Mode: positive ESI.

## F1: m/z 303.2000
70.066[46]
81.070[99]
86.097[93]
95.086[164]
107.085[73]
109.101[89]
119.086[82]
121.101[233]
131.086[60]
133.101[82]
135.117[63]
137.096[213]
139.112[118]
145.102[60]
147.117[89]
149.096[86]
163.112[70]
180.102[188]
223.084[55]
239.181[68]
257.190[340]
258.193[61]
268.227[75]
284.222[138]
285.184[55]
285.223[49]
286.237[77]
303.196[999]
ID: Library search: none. No formula scored well. Low-mass fragments fit 109.101 C8H13+, 95.086 C7H11+, 86.097 C5H12N+, 81.070 C6H9+, 70.066 C4H8N+. Commonly read as 86.097 (leucine or isoleucine immonium), though other structures fit. Observed at 2.6 min.

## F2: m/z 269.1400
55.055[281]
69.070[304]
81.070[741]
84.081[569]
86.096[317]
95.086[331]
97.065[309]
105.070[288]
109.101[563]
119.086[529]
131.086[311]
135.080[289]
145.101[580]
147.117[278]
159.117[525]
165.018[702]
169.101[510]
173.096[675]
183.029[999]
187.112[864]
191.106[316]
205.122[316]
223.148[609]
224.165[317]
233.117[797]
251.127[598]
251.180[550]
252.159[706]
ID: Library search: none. No formula scored well. Low-mass fragments fit 159.117 C12H15+, 147.117 C11H15+, 145.101 C11H13+, 131.086 C10H11+, 119.086 C9H11+, 109.101 C8H13+, 105.070 C8H9+, 95.086 C7H11+, 86.096 C5H12N+, 84.081 C5H10N+, 81.070 C6H9+, 69.070 C5H9+, 55.055 C4H7+. Commonly read as 86.096 (leucine or isoleucine immonium), 84.081 (lysine or pipecolate immonium), though other structures fit. Observed at 2.6 min.

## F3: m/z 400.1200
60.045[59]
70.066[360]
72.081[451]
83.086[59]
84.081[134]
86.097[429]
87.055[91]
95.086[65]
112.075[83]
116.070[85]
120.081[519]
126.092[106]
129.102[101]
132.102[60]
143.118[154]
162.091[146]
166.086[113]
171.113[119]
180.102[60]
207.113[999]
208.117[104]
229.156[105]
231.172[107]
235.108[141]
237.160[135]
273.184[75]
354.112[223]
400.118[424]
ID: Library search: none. No formula scored well. Low-mass fragments fit 143.118 C7H15N2O+, 126.092 C7H12NO+, 120.081 C8H10N+, 116.070 C5H10NO2+, 95.086 C7H11+, 87.055 C3H7N2O+, 86.097 C5H12N+, 84.081 C5H10N+, 83.086 C6H11+, 72.081 C4H10N+, 70.066 C4H8N+, 60.045 C2H6NO+. Commonly read as 120.081 (phenylalanine immonium), 86.097 (leucine or isoleucine immonium), 70.066 (proline immonium), though other structures fit. Observed at 2.6 min.

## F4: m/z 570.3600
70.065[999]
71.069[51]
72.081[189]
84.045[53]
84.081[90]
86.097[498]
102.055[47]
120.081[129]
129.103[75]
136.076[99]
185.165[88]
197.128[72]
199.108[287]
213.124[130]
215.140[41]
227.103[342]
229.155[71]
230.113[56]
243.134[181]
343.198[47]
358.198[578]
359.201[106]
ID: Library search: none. No formula scored well. Low-mass fragments fit 129.103 C6H13N2O+, 120.081 C8H10N+, 86.097 C5H12N+, 84.081 C5H10N+, 84.045 C4H6NO+, 72.081 C4H10N+, 70.065 C4H8N+. Commonly read as 86.097 (leucine or isoleucine immonium), 70.065 (proline immonium), though other structures fit. Observed at 2.7 min.

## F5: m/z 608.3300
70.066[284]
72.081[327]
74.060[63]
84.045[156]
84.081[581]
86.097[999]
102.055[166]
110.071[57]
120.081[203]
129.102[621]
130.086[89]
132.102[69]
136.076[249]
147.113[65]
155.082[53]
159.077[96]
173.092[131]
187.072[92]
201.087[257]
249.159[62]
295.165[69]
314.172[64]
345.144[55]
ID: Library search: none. No formula scored well. Low-mass fragments fit 173.092 C7H13N2O3+, 147.113 C6H15N2O2+, 120.081 C8H10N+, 102.055 C4H8NO2+, 86.097 C5H12N+, 84.081 C5H10N+, 84.045 C4H6NO+, 74.060 C3H8NO+, 72.081 C4H10N+, 70.066 C4H8N+. Commonly read as 120.081 (phenylalanine immonium), 86.097 (leucine or isoleucine immonium), 84.081 (lysine or pipecolate immonium), though other structures fit. Observed at 2.7 min.

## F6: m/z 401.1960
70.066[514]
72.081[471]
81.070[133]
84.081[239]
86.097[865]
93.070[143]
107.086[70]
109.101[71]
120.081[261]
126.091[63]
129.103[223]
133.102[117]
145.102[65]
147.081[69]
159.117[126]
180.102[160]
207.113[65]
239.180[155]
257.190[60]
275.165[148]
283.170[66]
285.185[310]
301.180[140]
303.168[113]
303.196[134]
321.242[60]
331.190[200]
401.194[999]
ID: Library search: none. No formula scored well. Low-mass fragments fit 159.117 C12H15+, 145.102 C11H13+, 133.102 C10H13+, 120.081 C8H10N+, 109.101 C8H13+, 107.086 C8H11+, 93.070 C7H9+, 86.097 C5H12N+, 84.081 C5H10N+, 81.070 C6H9+, 72.081 C4H10N+, 70.066 C4H8N+. Commonly read as 120.081 (phenylalanine immonium), 86.097 (leucine or isoleucine immonium), 84.081 (lysine or pipecolate immonium), though other structures fit. Observed at 2.7 min.

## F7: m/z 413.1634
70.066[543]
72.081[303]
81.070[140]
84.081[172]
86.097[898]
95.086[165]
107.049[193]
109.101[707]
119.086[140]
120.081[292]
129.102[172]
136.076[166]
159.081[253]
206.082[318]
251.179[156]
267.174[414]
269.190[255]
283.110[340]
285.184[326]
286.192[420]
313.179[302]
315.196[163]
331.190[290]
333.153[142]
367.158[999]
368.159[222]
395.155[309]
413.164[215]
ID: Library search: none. Formula candidates: C21H25N4O3S+ (96% of fragment height); C23H26ClN2O3+ (87% of fragment height). The first would be C21H24N4O3S as [M+H]+. If C21H25N4O3S+: peaks explained: 395.155 C21H23N4O2S+, 367.158 C20H23N4OS+, 285.184 C19H25O2+, 283.110 C13H19N2O3S+, 269.190 C19H25O+, 267.174 C19H23O+, 251.179 C19H23+, 206.082 C11H12NO3+, 159.081 C11H11O+, 136.076 C8H10NO+, 129.102 C6H13N2O+, 120.081 C8H10N+, 119.086 C9H11+, 109.101 C8H13+, 107.049 C7H7O+, 95.086 C7H11+, 86.097 C5H12N+, 84.081 C5H10N+, 81.070 C6H9+, 72.081 C4H10N+, 70.066 C4H8N+. Precursor loses CH2O2 to 367.158. Observed at 2.7 min.

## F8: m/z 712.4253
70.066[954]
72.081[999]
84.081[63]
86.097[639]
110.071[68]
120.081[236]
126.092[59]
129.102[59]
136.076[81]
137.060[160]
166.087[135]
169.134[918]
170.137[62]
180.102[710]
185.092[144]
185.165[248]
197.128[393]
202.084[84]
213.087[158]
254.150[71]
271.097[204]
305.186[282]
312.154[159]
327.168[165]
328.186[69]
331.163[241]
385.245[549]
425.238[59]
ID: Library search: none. No formula scored well. Low-mass fragments fit 126.092 C7H12NO+, 120.081 C8H10N+, 86.097 C5H12N+, 84.081 C5H10N+, 72.081 C4H10N+, 70.066 C4H8N+. Commonly read as 120.081 (phenylalanine immonium), 86.097 (leucine or isoleucine immonium), 70.066 (proline immonium), though other structures fit. Observed at 2.8 min.

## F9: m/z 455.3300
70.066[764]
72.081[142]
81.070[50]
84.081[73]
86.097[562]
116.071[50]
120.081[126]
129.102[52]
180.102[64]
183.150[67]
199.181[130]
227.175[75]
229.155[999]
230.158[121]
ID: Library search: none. Formula candidates: C25H47N2O3S+ (93% of fragment height). Low-mass fragments fit 120.081 C8H10N+, 116.071 C5H10NO2+, 86.097 C5H12N+, 84.081 C5H10N+, 72.081 C4H10N+, 70.066 C4H8N+. Commonly read as 86.097 (leucine or isoleucine immonium), 70.066 (proline immonium), though other structures fit. Observed at 2.8 min.

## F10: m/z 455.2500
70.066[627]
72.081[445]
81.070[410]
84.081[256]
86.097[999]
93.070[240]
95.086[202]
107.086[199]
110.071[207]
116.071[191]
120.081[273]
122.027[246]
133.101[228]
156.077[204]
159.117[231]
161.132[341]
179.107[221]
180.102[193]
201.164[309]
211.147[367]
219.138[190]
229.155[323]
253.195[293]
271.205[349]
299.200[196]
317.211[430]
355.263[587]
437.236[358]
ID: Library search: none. No formula scored well. Low-mass fragments fit 161.132 C12H17+, 159.117 C12H15+, 133.101 C10H13+, 120.081 C8H10N+, 116.071 C5H10NO2+, 107.086 C8H11+, 95.086 C7H11+, 93.070 C7H9+, 86.097 C5H12N+, 84.081 C5H10N+, 81.070 C6H9+, 72.081 C4H10N+, 70.066 C4H8N+. Commonly read as 120.081 (phenylalanine immonium), 86.097 (leucine or isoleucine immonium), 84.081 (lysine or pipecolate immonium), though other structures fit. Observed at 2.9 min.

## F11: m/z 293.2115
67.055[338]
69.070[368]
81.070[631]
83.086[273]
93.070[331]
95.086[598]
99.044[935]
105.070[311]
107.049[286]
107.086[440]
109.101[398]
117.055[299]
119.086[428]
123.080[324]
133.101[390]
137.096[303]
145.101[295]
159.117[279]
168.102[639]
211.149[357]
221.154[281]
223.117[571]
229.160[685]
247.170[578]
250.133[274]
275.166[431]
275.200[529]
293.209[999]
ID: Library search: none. No formula scored well. Precursor loses C2H6O to 247.170. Low-mass fragments fit 159.117 C12H15+, 145.101 C11H13+, 137.096 C9H13O+, 133.101 C10H13+, 119.086 C9H11+, 117.055 C5H9O3+, 109.101 C8H13+, 107.086 C8H11+, 105.070 C8H9+, 95.086 C7H11+, 93.070 C7H9+, 83.086 C6H11+, 81.070 C6H9+, 69.070 C5H9+, 67.055 C5H7+. Observed at 2.9 min.

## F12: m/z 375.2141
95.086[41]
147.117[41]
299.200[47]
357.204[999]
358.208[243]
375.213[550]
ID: Tentative composition C20H32NaO5+. A better scan would help confirm this. (p = 0.75). Observed at 3.0 min.
Assigned peaks: 375.213 C20H32NaO5+ (precursor); 357.204 C20H30NaO4+ (loss of H2O); 147.117 C11H15+; 95.086 C7H11+

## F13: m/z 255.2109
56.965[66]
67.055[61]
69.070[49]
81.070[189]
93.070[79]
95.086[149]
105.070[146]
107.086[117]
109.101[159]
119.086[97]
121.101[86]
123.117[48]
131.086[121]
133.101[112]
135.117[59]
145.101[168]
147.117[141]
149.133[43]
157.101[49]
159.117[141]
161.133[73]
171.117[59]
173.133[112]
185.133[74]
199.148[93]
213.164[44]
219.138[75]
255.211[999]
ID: Tentative composition C19H27+. (p = 0.84). Observed at 3.1 min.
Assigned peaks: 255.211 C19H27+ (precursor); 213.164 C16H21+ (loss of C3H6); 199.148 C15H19+ (loss of C4H8); 185.133 C14H17+ (loss of C5H10); 173.133 C13H17+ (loss of C6H10); 171.117 C13H15+ (loss of C6H12); 161.133 C12H17+ (loss of C7H10); 159.117 C12H15+ (loss of C7H12); 157.101 C12H13+ (loss of C7H14); 149.133 C11H17+ (loss of C8H10); 147.117 C11H15+ (loss of C8H12); 145.101 C11H13+ (loss of C8H14); 135.117 C10H15+ (loss of C9H12); 133.101 C10H13+ (loss of C9H14); 131.086 C10H11+ (loss of C9H16); 123.117 C9H15+ (loss of C10H12); 121.101 C9H13+ (loss of C10H14); 119.086 C9H11+ (loss of C10H16); 109.101 C8H13+ (loss of C11H14); 107.086 C8H11+ (loss of C11H16); 105.070 C8H9+ (loss of C11H18); 95.086 C7H11+ (loss of C12H16); 93.070 C7H9+ (loss of C12H18); 81.070 C6H9+ (loss of C13H18); 69.070 C5H9+ (loss of C14H18); 67.055 C5H7+ (loss of C14H20)

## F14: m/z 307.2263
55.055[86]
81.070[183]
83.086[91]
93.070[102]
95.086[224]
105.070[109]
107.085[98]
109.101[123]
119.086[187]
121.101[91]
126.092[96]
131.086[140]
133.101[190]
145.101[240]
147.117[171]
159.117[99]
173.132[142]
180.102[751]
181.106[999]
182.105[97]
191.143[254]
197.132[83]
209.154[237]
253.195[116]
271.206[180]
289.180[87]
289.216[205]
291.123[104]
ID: Ion C19H31O3+, likely [M+H]+ of C19H30O3; structure open. (p = 0.97). Observed at 3.1 min.
Possible structures for C19H30O3 [M+H]+ (probability): Oxandrolone, CC12COC(=O)CC1CCC1C2CCC2(C)C1CCC2(C)O, p=0.48; CC12CCC(=O)OC1CCC1C2CCC2(C)C1CCC2(C)O, p=0.12; CC12CC(O)C3C(CCC4CC(O)CCC43C)C1CCC2=O, p=0.11; 3beta,7alpha-dihydroxy-5alpha-androstan-17-one, CC12CCC3C(C(O)CC4CC(O)CCC43C)C1CCC2=O, p=0.05; CC12CC(=O)C3C(CCC4CC(O)CCC43C)C1CC(O)C2, p=0.05; not listed, p=0.19
Assigned peaks: 289.216 C19H29O2+ (loss of H2O); 271.206 C19H27O+ (loss of 2 H2O); 253.195 C19H25+ (loss of 3 H2O); 209.154 C13H21O2+ (loss of C6H10O); 191.143 C13H19O+ (loss of C6H12O2); 173.132 C13H17+ (loss of C6H14O3); 159.117 C12H15+ (loss of C7H16O3); 147.117 C11H15+ (loss of C8H16O3); 145.101 C11H13+ (loss of C8H18O3); 133.101 C10H13+ (loss of C9H18O3); 131.086 C10H11+ (loss of C9H20O3); 121.101 C9H13+ (loss of C10H18O3); 119.086 C9H11+ (loss of C10H20O3); 109.101 C8H13+ (loss of C11H18O3); 107.085 C8H11+; 105.070 C8H9+; 95.086 C7H11+; 93.070 C7H9+; 83.086 C6H11+; 81.070 C6H9+; 55.055 C4H7+

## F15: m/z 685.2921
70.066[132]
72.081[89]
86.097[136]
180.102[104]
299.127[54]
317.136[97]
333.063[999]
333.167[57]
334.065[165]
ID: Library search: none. No formula scored well. Low-mass fragments fit 86.097 C5H12N+, 72.081 C4H10N+, 70.066 C4H8N+. Observed at 3.2 min.

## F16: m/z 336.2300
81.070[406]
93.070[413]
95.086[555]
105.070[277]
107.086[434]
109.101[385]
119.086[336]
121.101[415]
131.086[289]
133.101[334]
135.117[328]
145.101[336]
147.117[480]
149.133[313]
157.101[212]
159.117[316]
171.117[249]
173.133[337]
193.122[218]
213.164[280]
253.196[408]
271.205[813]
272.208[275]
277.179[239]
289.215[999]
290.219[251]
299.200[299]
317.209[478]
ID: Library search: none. No formula scored well. Low-mass fragments fit 173.133 C13H17+, 171.117 C13H15+, 159.117 C12H15+, 157.101 C12H13+, 149.133 C11H17+, 147.117 C11H15+, 145.101 C11H13+, 135.117 C10H15+, 133.101 C10H13+, 131.086 C10H11+, 121.101 C9H13+, 119.086 C9H11+, 109.101 C8H13+, 107.086 C8H11+, 105.070 C8H9+, 95.086 C7H11+, 93.070 C7H9+, 81.070 C6H9+. Observed at 3.3 min.

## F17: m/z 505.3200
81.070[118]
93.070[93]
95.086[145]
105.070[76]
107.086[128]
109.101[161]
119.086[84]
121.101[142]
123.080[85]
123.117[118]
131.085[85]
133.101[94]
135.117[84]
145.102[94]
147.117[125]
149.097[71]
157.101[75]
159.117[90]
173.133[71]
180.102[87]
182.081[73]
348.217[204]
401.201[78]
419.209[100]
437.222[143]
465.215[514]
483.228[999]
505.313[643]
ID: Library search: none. No formula scored well. Low-mass fragments fit 173.133 C13H17+, 159.117 C12H15+, 157.101 C12H13+, 149.097 C10H13O+, 147.117 C11H15+, 145.102 C11H13+, 135.117 C10H15+, 133.101 C10H13+, 131.085 C10H11+, 123.117 C9H15+, 121.101 C9H13+, 119.086 C9H11+, 109.101 C8H13+, 107.086 C8H11+, 105.070 C8H9+, 95.086 C7H11+, 93.070 C7H9+, 81.070 C6H9+. Observed at 3.5 min.

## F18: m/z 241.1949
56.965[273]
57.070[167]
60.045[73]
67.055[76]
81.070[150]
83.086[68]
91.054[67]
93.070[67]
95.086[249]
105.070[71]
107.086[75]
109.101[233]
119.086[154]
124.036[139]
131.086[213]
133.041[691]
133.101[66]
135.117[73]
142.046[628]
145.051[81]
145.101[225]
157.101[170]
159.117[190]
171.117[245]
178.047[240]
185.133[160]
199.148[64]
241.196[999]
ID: The ion is C18H25+. Possibly formed in the source. (p = 0.92). Observed at 3.6 min.
Assigned peaks: 241.196 C18H25+ (precursor); 199.148 C15H19+ (loss of C3H6); 185.133 C14H17+ (loss of C4H8); 171.117 C13H15+ (loss of C5H10); 159.117 C12H15+ (loss of C6H10); 157.101 C12H13+ (loss of C6H12); 145.101 C11H13+ (loss of C7H12); 135.117 C10H15+ (loss of C8H10); 133.101 C10H13+ (loss of C8H12); 131.086 C10H11+ (loss of C8H14); 119.086 C9H11+ (loss of C9H14); 109.101 C8H13+ (loss of C10H12); 107.086 C8H11+ (loss of C10H14); 105.070 C8H9+ (loss of C10H16); 95.086 C7H11+ (loss of C11H14); 93.070 C7H9+ (loss of C11H16); 91.054 C7H7+ (loss of C11H18); 83.086 C6H11+ (loss of C12H14); 81.070 C6H9+ (loss of C12H16); 67.055 C5H7+ (loss of C13H18); 57.070 C4H9+ (loss of C14H16)

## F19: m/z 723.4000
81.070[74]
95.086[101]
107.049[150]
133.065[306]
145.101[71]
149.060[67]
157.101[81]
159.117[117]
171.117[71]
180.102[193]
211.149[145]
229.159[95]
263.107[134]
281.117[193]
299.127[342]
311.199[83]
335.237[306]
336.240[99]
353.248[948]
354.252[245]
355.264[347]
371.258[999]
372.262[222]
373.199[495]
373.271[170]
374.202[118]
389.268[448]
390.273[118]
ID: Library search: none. No formula scored well. Low-mass fragments fit 171.117 C13H15+, 159.117 C12H15+, 157.101 C12H13+, 145.101 C11H13+, 95.086 C7H11+, 81.070 C6H9+. Observed at 3.7 min.

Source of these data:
Source: Rattus norvegicus
Acquired on: Q Exactive
Study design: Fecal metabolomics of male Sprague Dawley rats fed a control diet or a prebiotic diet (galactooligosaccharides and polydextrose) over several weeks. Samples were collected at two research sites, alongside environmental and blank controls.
Material: feces
Dataset: ONR RatStudy
Repository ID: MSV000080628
